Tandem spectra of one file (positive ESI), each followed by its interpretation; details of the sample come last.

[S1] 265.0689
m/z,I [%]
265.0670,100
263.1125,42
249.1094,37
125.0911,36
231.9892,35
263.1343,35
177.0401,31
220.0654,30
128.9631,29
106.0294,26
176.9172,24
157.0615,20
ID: The ion is C11H14NaO6+. This ion alone may not settle the call. Elutes at 1.9 min.

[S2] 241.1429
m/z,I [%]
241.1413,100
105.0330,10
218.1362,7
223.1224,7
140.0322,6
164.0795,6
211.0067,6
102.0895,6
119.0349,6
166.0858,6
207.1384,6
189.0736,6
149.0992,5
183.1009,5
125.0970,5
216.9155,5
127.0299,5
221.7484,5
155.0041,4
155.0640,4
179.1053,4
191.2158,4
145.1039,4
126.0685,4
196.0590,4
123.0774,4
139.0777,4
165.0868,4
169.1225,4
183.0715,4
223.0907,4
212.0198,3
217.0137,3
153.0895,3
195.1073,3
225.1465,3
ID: Best ion formula, uncertain: C13H21O4+. This ion alone may not settle the call. Elutes at 2.4 min.

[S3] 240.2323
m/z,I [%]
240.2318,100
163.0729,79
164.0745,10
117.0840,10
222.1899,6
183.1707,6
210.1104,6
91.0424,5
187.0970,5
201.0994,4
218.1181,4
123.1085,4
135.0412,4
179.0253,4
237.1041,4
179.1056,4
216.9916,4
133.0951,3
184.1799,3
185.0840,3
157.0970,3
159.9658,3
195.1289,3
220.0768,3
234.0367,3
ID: Best ion formula, uncertain: C15H30NO+. Possibly formed in the source. Elutes at 3.8 min.

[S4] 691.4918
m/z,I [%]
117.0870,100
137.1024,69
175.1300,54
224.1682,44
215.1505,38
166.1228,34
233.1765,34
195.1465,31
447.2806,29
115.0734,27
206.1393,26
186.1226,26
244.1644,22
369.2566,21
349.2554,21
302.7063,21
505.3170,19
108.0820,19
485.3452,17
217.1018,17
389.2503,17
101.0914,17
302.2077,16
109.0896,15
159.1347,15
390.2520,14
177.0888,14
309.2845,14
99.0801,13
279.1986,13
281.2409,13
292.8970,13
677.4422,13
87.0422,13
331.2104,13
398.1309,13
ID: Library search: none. Formula: undetermined. By mass alone: 108.0820 C7H10N+, 87.0422 C4H7O2+. Elutes at 6.7 min.

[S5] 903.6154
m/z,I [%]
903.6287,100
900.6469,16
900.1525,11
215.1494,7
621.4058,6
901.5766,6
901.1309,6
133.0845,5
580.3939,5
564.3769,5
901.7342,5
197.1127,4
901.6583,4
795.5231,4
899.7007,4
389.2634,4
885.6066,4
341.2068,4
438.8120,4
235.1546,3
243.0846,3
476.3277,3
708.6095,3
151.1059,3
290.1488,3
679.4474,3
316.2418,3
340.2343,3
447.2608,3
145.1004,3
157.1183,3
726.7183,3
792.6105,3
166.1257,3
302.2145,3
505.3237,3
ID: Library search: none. Formula: undetermined. Mass differences fit H2O to 885.6066. By mass alone: 151.1059 C5H15N2O3+. Elutes at 7.0 min.

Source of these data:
Sample origin: Homo sapiens
Mass spectrometer: maXis
Study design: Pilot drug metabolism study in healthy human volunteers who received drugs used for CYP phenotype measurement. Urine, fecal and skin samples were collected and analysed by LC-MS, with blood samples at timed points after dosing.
Material: skin
Clinical group: healthy
Data set: DrugMetabolism
MassIVE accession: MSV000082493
